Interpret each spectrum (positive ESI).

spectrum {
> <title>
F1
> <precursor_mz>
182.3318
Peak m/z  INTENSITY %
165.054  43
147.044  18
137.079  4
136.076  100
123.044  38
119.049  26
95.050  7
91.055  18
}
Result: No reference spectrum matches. No formula scored well. Eluted at 1.5 min.

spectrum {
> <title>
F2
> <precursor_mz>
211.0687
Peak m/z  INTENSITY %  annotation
211.069  100  precursor
193.122  6
167.079  18  C6H12N2NaO2+
166.084  8
124.037  7  C4H7NNaO2+
105.034  9  C7H5O+
95.086  10  C7H11+
81.070  8  C6H9+
71.086  6  C5H11+
67.055  7  C5H7+
}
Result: [M+Na]+ of C7H12N2O4; best candidate, uncertain: 2-[3-(carboxymethyl)imidazolidin-1-yl]acetic acid, O=C(O)CN1CCN(CC(=O)O)C1. Likely class: Carboxylic acids and derivatives. This ion alone may not settle the call. Confidence 0.58. Eluted at 1.2 min.

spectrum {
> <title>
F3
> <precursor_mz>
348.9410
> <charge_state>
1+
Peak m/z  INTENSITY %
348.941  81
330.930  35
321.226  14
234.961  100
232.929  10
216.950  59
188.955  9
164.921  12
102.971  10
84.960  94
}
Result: Reads as inorganic or metal-containing ion. Confidence 0.80. Eluted at 0.8 min.

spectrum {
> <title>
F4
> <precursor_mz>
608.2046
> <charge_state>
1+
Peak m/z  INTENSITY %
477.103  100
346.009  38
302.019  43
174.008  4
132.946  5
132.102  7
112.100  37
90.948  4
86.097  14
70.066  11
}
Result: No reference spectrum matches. No formula scored well. Small ions: 86.097 C5H12N+, 70.066 C4H8N+. Eluted at 1.8 min.

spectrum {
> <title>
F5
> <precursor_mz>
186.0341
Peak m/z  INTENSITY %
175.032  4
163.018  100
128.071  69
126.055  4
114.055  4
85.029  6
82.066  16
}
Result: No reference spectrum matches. No formula scored well. Small ions: 85.029 C4H5O2+, 82.066 C5H8N+. Eluted at 1.6 min.

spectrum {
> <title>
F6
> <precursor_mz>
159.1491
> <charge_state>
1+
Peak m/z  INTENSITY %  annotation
159.149  53  precursor
146.961  8
142.123  44  C8H16NO+
141.018  10
129.066  31
102.055  9
86.097  100  C5H12N+
86.061  16  C4H8NO+
72.938  9
55.935  15
}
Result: [M+H]+ of C8H18N2O; a weak lead is C3:0 Cadaverine, CCC(=O)NCCCCCN or something close to it. Confidence 0.58. Eluted at 1.5 min.
Structure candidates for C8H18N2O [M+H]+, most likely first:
- C3:0 Cadaverine, CCC(=O)NCCCCCN 0.24
- CC(=O)CNCCCCCN (in silico) 0.05
- something else 0.71

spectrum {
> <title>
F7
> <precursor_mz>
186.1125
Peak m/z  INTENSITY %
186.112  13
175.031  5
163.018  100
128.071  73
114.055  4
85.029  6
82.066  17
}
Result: The ion is C9H16NO3+. Eluted at 1.6 min.

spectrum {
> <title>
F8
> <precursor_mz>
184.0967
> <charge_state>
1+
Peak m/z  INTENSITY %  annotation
184.097  31  precursor
166.086  100  C9H12NO2+
148.075  24  C9H10NO+
138.091  5  C8H12NO+
}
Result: C9H14NO3+; most likely C9H13NO3 as [M+H]+. No structure assigned. Confidence 0.83. Eluted at 1.3 min.
Structure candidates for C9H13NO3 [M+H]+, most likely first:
- Epinephrine, CNCC(O)c1ccc(O)c(O)c1 0.14
- something else 0.86

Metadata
Sample origin: Homo sapiens
Study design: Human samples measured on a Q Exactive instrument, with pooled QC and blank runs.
Method: Q Exactive
Study: data grenoble-08-06-2020-blabla
